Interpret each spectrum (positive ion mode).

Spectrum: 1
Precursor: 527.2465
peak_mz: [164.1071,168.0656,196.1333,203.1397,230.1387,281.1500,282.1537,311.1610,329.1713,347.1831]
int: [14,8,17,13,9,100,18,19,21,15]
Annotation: Likely formula C21H38N2O13 ([M+H]+, ion C21H39N2O13+). A better scan would help confirm this. Eluted at 0.5 min.
Fragment ions: 347.1831 = C15H27N2O7+; 329.1713 = C15H25N2O6+; 281.1500 = C14H21N2O4+; 230.1387 = C11H20NO4+; 203.1397 = C9H19N2O3+; 196.1333 = C11H18NO2+; 168.0656 = C8H10NO3+; 164.1071 = C10H14NO+

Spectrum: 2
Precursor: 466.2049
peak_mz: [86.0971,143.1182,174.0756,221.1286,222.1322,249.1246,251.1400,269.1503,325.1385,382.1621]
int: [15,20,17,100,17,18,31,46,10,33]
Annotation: Best ion formula, uncertain: C18H32N3O11+. Eluted at 0.5 min.
Fragment ions: 382.1621 = C17H24N3O7+ (CH8O4 lost); 325.1385 = C15H21N2O6+; 269.1503 = C13H21N2O4+; 251.1400 = C13H19N2O3+; 249.1246 = C13H17N2O3+; 221.1286 = C12H17N2O2+; 174.0756 = C7H12NO4+; 143.1182 = C7H15N2O+; 86.0971 = C5H12N+

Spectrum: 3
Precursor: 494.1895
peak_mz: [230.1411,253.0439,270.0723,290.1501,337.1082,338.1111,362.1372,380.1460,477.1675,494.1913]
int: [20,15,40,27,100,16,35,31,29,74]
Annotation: Best ion formula, uncertain: C19H29N5NaO9+. Another ion of the same compound would help confirm this. Eluted at 1.1 min.

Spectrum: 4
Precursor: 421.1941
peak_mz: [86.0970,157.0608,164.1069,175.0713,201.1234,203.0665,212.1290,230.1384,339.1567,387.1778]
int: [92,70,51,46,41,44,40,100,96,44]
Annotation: Likely formula C16H28N4O9 ([M+H]+, ion C16H29N4O9+). Class: Polypeptides. Eluted at 0.4 min.
Fragment ions: 230.1384 = C11H20NO4+; 212.1290 = C11H18NO3+; 203.0665 = C7H11N2O5+; 201.1234 = C9H17N2O3+; 175.0713 = C6H11N2O4+; 164.1069 = C10H14NO+; 157.0608 = C6H9N2O3+; 86.0970 = C5H12N+

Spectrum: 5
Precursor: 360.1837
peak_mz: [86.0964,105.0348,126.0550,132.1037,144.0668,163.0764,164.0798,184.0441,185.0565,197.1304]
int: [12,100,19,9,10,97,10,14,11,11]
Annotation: Best ion formula, uncertain: C20H26NO5+. A better scan would help confirm this. Eluted at 1.2 min.
Fragment ions: 163.0764 = C10H11O2+; 144.0668 = C6H10NO3+; 132.1037 = C6H14NO2+; 126.0550 = C6H8NO2+; 105.0348 = C7H5O+; 86.0964 = C5H12N+
Ranked candidates for C20H22O5 [M+NH4]+: 26% Di(propylene glycol) dibenzoate, CC(COCC(C)OC(=O)c1ccccc1)OC(=O)c1ccccc1; 6% 3-(2-benzoyloxypropoxy)propyl benzoate, CC(COCCCOC(=O)c1ccccc1)OC(=O)c1ccccc1; 5% 2-(2-benzoyloxypropoxy)propyl benzoate, CC(COC(=O)c1ccccc1)OCC(C)OC(=O)c1ccccc1; 63% other

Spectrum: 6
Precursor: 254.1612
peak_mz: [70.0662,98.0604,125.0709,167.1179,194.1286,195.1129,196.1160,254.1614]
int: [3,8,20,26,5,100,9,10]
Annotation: Tentatively Verpacamide A, NC(N)=NCCCC1NC(=O)C2CCCN2C1=O or a related isomer (C11H19N5O2, [M+H]+). Class: Carboxylic acids and derivatives. Eluted at 0.4 min.
Fragment ions: 254.1614 = C11H20N5O2+ precursor; 195.1129 = C10H15N2O2+ (CH5N3 lost); 194.1286 = C10H16N3O+ (CH4N2O lost); 167.1179 = C9H15N2O+ (C2H5N3O lost); 125.0709 = C6H9N2O+; 98.0604 = C5H8NO+
Ranked candidates for C11H19N5O2 [M+H]+: 59% Verpacamide A, NC(N)=NCCCC1NC(=O)C2CCCN2C1=O; 41% other

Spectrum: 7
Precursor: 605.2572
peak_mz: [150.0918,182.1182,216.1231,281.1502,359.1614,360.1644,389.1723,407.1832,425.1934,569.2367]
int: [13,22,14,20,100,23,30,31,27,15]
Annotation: Likely formula C26H40N2O14 ([M+H]+, ion C26H41N2O14+). Eluted at 0.6 min.
Fragment ions: 569.2367 = C26H37N2O12+ (2 H2O lost); 425.1934 = C20H29N2O8+; 281.1502 = C14H21N2O4+; 216.1231 = C10H18NO4+; 182.1182 = C10H16NO2+; 150.0918 = C9H12NO+
Ranked candidates for C26H40N2O14 [M+H]+: 13% CC(C)C(NCC1(O)OCC(O)C(OC2OC(CO)C(O)C(O)C2O)C1O)C(=O)NC(Cc1ccc(O)cc1)C(=O)O (in silico); 4% CC(C)C(NCC(=O)C(O)C(OC1OC(CO)C(O)C(O)C1O)C(O)CO)C(=O)NC(Cc1ccc(O)cc1)C(=O)O (in silico); 83% other

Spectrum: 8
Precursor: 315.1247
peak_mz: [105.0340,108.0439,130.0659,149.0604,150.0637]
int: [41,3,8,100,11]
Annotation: [M+H]+ of C18H18O5; probably Diethylene glycol dibenzoate, O=C(OCCOCCOC(=O)c1ccccc1)c1ccccc1 or a near isomer. Eluted at 0.8 min.
Fragment ions: 149.0604 = C9H9O2+; 105.0340 = C7H5O+
Ranked candidates for C18H18O5 [M+H]+: 48% Diethylene glycol dibenzoate, O=C(OCCOCCOC(=O)c1ccccc1)c1ccccc1; 52% other

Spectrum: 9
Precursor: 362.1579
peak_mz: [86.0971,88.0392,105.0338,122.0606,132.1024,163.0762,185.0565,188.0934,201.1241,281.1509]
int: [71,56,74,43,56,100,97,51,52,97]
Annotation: Likely formula C14H23N3O8 ([M+H]+, ion C14H24N3O8+). A better scan would help confirm this. Eluted at 0.8 min.
Fragment ions: 201.1241 = C9H17N2O3+; 188.0934 = C8H14NO4+; 185.0565 = C7H9N2O4+; 163.0762 = C10H11O2+; 132.1024 = C6H14NO2+; 122.0606 = C7H8NO+; 105.0338 = C7H5O+; 88.0392 = C3H6NO2+; 86.0971 = C5H12N+
Ranked candidates for C14H23N3O8 [M+H]+: 9% Asp-Asp-Ile, CCC(C)C(NC(=O)C(CC(=O)O)NC(=O)C(N)CC(=O)O)C(=O)O; 8% Asp-Asp-Leu, CC(C)CC(NC(=O)C(CC(=O)O)NC(=O)C(N)CC(=O)O)C(=O)O; 83% other

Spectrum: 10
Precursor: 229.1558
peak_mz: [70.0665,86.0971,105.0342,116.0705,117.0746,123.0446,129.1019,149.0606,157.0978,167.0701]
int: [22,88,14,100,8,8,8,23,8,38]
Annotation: Likely formula C11H20N2O3 ([M+H]+, ion C11H21N2O3+). Class: Carboxylic acids and derivatives. Eluted at 0.9 min.
Fragment ions: 157.0978 = C7H13N2O2+ (C4H8O lost); 129.1019 = C6H13N2O+; 123.0446 = C7H7O2+; 116.0705 = C5H10NO2+; 105.0342 = C7H5O+; 86.0971 = C5H12N+; 70.0665 = C4H8N+
Ranked candidates for C11H20N2O3 [M+H]+: 9% Leucylproline, CC(C)CC(N)C(=O)N1CCCC1C(=O)O; 7% H-Ile-Pro-OH, CCC(C)C(N)C(=O)N1CCCC1C(=O)O; 84% other

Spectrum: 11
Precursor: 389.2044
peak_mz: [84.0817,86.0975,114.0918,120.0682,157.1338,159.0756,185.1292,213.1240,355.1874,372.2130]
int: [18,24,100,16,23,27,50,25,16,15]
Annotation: Likely formula C16H28N4O7 ([M+H]+, ion C16H29N4O7+). Eluted at 0.6 min.
Fragment ions: 213.1240 = C10H17N2O3+; 185.1292 = C9H17N2O2+; 159.0756 = C6H11N2O3+; 157.1338 = C8H17N2O+; 114.0918 = C6H12NO+; 86.0975 = C5H12N+; 84.0817 = C5H10N+

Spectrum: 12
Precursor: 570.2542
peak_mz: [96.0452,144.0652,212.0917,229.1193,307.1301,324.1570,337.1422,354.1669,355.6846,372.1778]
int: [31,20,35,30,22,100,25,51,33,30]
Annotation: Unknown. Eluted at 0.6 min.

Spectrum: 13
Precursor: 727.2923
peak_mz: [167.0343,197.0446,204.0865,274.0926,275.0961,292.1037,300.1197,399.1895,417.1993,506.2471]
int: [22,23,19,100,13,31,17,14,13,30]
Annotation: Not annotated. Eluted at 0.5 min.

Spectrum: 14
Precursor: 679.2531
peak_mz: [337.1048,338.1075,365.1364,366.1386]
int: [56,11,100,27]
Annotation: Formula candidates: C33H44O13P+ (score 0.17, explains 100%). Eluted at 0.1 min.

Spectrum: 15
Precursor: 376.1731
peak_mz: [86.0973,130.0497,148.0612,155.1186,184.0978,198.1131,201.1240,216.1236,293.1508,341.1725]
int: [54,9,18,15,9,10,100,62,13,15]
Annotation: Tentatively Asp-Leu-Glu, CC(C)CC(NC(=O)C(N)CC(=O)O)C(=O)NC(CCC(=O)O)C(=O)O or a related isomer (C15H25N3O8, [M+H]+). Eluted at 0.7 min.
Fragment ions: 216.1236 = C10H18NO4+; 201.1240 = C9H17N2O3+; 198.1131 = C10H16NO3+; 184.0978 = C9H14NO3+; 155.1186 = C8H15N2O+; 148.0612 = C5H10NO4+; 130.0497 = C5H8NO3+; 86.0973 = C5H12N+
Ranked candidates for C15H25N3O8 [M+H]+: 11% Asp-Ile-Glu, CCC(C)C(NC(=O)C(N)CC(=O)O)C(=O)NC(CCC(=O)O)C(=O)O; 9% Asp-Leu-Glu, CC(C)CC(NC(=O)C(N)CC(=O)O)C(=O)NC(CCC(=O)O)C(=O)O; 4% CC(C)CC(NC(=O)CC(N)C(=O)O)C(=O)NC(CCC(=O)O)C(=O)O (in silico); 76% other

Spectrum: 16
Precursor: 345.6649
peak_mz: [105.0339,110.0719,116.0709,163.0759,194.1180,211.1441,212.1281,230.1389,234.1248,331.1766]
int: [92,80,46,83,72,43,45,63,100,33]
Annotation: Low-mass fragments fit 116.0709 C5H10NO2+. Eluted at 0.6 min.

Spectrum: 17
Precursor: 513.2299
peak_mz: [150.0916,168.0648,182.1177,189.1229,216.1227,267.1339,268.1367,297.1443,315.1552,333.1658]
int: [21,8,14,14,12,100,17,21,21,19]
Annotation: Losses from the precursor: C6H12O6 to 333.1658, C12H20O10 to 189.1229. Formula candidates: C20H37N2O13+ (score 0.30, explains 97%). Eluted at 0.3 min.

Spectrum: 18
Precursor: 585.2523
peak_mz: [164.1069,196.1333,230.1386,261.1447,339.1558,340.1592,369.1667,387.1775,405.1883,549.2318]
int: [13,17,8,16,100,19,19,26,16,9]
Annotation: Losses from the precursor: C6H12O6 to 405.1883, C12H20O10 to 261.1447. Formula candidates: C23H41N2O15+ (score 0.16, explains 100%). Eluted at 0.4 min.

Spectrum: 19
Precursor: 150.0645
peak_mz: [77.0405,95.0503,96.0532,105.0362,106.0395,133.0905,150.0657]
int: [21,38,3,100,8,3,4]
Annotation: Best ion formula, uncertain: C7H8N3O+. A better scan would help confirm this. Some main peaks are unassigned, so the spectrum may be mixed. Eluted at 1.2 min.

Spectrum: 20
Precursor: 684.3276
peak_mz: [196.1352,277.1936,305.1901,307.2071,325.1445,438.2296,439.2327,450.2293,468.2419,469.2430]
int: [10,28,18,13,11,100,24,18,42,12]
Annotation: Formula candidates: C33H50NO14+ (score 0.50, explains 97%); C44H46NO6+ (score 0.18, explains 97%); C39H46N3O8+ (score 0.14, explains 100%). Eluted at 1.3 min.

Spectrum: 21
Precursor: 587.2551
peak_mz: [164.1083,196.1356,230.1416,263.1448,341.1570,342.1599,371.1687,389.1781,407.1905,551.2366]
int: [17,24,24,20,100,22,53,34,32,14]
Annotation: Losses from the precursor: 2 H2O to 551.2366, C6H12O6 to 407.1905. Formula candidates: C29H39N4O7S+ (score 0.50, explains 100%); C37H35N2O5+ (score 0.13, explains 97%). Eluted at 1.3 min.

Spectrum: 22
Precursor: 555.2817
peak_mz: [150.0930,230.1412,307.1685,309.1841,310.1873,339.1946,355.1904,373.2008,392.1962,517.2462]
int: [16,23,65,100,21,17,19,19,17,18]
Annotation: Formula candidates: C29H39N4O7+ (score 0.18, explains 100%). Eluted at 1.1 min.

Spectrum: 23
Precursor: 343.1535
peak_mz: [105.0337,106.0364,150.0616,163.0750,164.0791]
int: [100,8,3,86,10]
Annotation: [M+H]+ of C20H22O5; best candidate, uncertain: Di(propylene glycol) dibenzoate, CC(COCC(C)OC(=O)c1ccccc1)OC(=O)c1ccccc1. Class: Benzene and substituted derivatives. Eluted at 0.1 min.
Fragment ions: 163.0750 = C10H11O2+; 105.0337 = C7H5O+
Ranked candidates for C20H22O5 [M+H]+: 60% Di(propylene glycol) dibenzoate, CC(COCC(C)OC(=O)c1ccccc1)OC(=O)c1ccccc1; 11% 2-(2-benzoyloxypropoxy)propyl benzoate, CC(COC(=O)c1ccccc1)OCC(C)OC(=O)c1ccccc1; 10% 3-(3-benzoyloxypropoxy)propyl benzoate, O=C(OCCCOCCCOC(=O)c1ccccc1)c1ccccc1; 9% 2-(1-benzoyloxypropan-2-yloxy)propyl benzoate, CC(COC(=O)c1ccccc1)OC(C)COC(=O)c1ccccc1; 10% other

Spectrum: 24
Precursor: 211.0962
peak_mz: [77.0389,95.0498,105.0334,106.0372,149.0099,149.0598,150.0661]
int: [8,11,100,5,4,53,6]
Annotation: [M+H]+ of C11H14O4, probably 2-(2-Hydroxyethoxy)ethyl benzoate, O=C(OCCOCCO)c1ccccc1. Class: Benzene and substituted derivatives. Eluted at 0.2 min.
Fragment ions: 149.0598 = C9H9O2+ (piece *CCOC(=O)c1ccccc1); 105.0334 = C7H5O+ benzoyl; 95.0498 = C6H7O+; 77.0389 = C6H5+ phenyl
Ranked candidates for C11H14O4 [M+H]+: 75% 2-(2-Hydroxyethoxy)ethyl benzoate, O=C(OCCOCCO)c1ccccc1; 25% other

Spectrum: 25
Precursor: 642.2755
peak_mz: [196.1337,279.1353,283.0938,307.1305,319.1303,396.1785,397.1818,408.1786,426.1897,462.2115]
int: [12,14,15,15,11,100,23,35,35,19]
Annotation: Losses from the precursor: C6H12O6 to 462.2115. Formula candidates: C28H45NNaO14+ (score 0.09, explains 100%). Eluted at 0.7 min.

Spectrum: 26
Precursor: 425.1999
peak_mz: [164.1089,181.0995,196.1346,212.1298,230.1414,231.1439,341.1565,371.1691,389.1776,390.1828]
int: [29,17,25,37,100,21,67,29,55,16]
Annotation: Likely formula C17H32N2O8S ([M+H]+, ion C17H33N2O8S+). Class: Carboxylic acids and derivatives. A better scan would help confirm this. Eluted at 1.3 min.
Fragment ions: 389.1776 = C17H29N2O6S+ (2 H2O lost); 371.1691 = C17H27N2O5S+ (3 H2O lost); 341.1565 = C16H25N2O4S+ (CH8O4 lost); 230.1414 = C11H20NO4+; 212.1298 = C11H18NO3+; 196.1346 = C11H18NO2+; 164.1089 = C10H14NO+
Ranked candidates for C17H32N2O8S [M+H]+: 8% CSCCC(NC(=O)C(CC(C)C)NCC(=O)C(O)C(O)C(O)CO)C(=O)O (in silico); 3% CCC(C)C(NCC(=O)C(O)C(O)C(O)CO)C(=O)NC(CCSC)C(=O)O (in silico); 89% other

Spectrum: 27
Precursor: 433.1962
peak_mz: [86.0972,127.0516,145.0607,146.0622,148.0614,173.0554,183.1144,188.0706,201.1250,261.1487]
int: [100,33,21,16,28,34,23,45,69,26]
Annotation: Likely formula C17H28N4O9 ([M+H]+, ion C17H29N4O9+). A better scan would help confirm this. Eluted at 0.9 min.
Fragment ions: 201.1250 = C9H17N2O3+; 188.0706 = C11H10NO2+; 183.1144 = C9H15N2O2+; 173.0554 = C6H9N2O4+; 148.0614 = C5H10NO4+; 146.0622 = C9H8NO+; 145.0607 = C5H9N2O3+; 127.0516 = C5H7N2O2+; 86.0972 = C5H12N+
Ranked candidates for C17H28N4O9 [M+H]+: 11% CC(C)CC(NC(=O)C(CC(=O)O)NC(=O)CN)C(=O)NC(CCC(=O)O)C(=O)O (in silico); 89% other

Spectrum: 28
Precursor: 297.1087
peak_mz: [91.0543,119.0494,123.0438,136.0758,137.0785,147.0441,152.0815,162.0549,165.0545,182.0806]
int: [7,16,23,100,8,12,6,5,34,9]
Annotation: [M+H]+ of C13H16N2O6; best candidate, uncertain: NC(CC(=O)NC(Cc1ccc(O)cc1)C(=O)O)C(=O)O. Eluted at 0.5 min.
Fragment ions: 182.0806 = C9H12NO3+; 165.0545 = C9H9O3+; 162.0549 = C9H8NO2+; 147.0441 = C9H7O2+; 136.0758 = C8H10NO+; 123.0438 = C7H7O2+; 119.0494 = C8H7O+; 91.0543 = C7H7+
Ranked candidates for C13H16N2O6 [M+H]+: 61% NC(CC(=O)NC(Cc1ccc(O)cc1)C(=O)O)C(=O)O; 12% Aspartyltyrosine, NC(CC(=O)O)C(=O)NC(Cc1ccc(O)cc1)C(=O)O; 3% NC(CC(=O)OC(=O)C(N)Cc1ccc(O)cc1)C(=O)O; 24% other

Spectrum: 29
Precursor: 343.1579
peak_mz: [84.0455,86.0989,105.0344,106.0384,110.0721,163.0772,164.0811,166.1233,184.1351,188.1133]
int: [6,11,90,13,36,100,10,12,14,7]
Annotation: Likely formula C20H22O5 ([M+H]+, ion C20H23O5+). A better scan would help confirm this. Eluted at 1.3 min.
Fragment ions: 163.0772 = C10H11O2+; 105.0344 = C7H5O+
Ranked candidates for C20H22O5 [M+H]+: 22% Di(propylene glycol) dibenzoate, CC(COCC(C)OC(=O)c1ccccc1)OC(=O)c1ccccc1; 14% 2-(2-benzoyloxypropoxy)propyl benzoate, CC(COC(=O)c1ccccc1)OCC(C)OC(=O)c1ccccc1; 8% 3-(3-benzoyloxypropoxy)propyl benzoate, O=C(OCCCOCCCOC(=O)c1ccccc1)c1ccccc1; 56% other

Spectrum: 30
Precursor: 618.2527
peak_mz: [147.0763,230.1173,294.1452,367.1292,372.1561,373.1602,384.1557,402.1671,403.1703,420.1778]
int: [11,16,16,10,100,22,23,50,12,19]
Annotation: Best ion formula, uncertain: C26H40N3O14+. Eluted at 0.5 min.
Fragment ions: 294.1452 = C14H20N3O4+; 230.1173 = C14H16NO2+; 147.0763 = C5H11N2O3+

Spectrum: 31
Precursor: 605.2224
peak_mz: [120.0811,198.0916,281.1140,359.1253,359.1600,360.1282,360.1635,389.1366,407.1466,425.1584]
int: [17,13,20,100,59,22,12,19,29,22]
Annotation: Likely formula C25H36N2O15 ([M+H]+, ion C25H37N2O15+). Eluted at 0.5 min.
Fragment ions: 425.1584 = C19H25N2O9+; 281.1140 = C13H17N2O5+; 198.0916 = C13H12NO+; 120.0811 = C8H10N+
Ranked candidates for C25H36N2O15 [M+H]+: 12% O=C(O)CC(NC(=O)C(Cc1ccccc1)NCC1(O)OCC(O)C(OC2OC(CO)C(O)C(O)C2O)C1O)C(=O)O (in silico); 88% other

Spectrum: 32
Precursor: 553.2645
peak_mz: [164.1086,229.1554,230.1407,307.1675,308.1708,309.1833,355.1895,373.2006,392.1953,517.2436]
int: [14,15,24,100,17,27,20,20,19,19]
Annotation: Best ion formula, uncertain: C23H41N2O13+. Eluted at 1.0 min.
Fragment ions: 517.2436 = C23H37N2O11+ (2 H2O lost); 392.1953 = C17H30NO9+; 230.1407 = C11H20NO4+; 229.1554 = C11H21N2O3+; 164.1086 = C10H14NO+

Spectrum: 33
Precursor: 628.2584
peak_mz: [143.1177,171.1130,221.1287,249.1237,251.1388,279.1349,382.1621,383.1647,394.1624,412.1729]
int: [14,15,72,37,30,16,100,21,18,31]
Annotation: Formula candidates: C24H42N3O16+ (score 0.23, explains 96%). Eluted at 0.5 min.

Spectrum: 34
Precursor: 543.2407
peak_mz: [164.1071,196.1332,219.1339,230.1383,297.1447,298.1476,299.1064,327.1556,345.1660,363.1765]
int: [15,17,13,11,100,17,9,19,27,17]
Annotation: Best ion formula, uncertain: C21H39N2O14+. Eluted at 0.4 min.
Fragment ions: 363.1765 = C15H27N2O8+; 345.1660 = C15H25N2O7+; 299.1064 = C9H19N2O9+; 297.1447 = C14H21N2O5+; 230.1383 = C11H20NO4+; 219.1339 = C9H19N2O4+; 196.1332 = C11H18NO2+; 164.1071 = C10H14NO+

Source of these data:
Sample origin: Homo sapiens
Mass spectrometer: maXis
Preparation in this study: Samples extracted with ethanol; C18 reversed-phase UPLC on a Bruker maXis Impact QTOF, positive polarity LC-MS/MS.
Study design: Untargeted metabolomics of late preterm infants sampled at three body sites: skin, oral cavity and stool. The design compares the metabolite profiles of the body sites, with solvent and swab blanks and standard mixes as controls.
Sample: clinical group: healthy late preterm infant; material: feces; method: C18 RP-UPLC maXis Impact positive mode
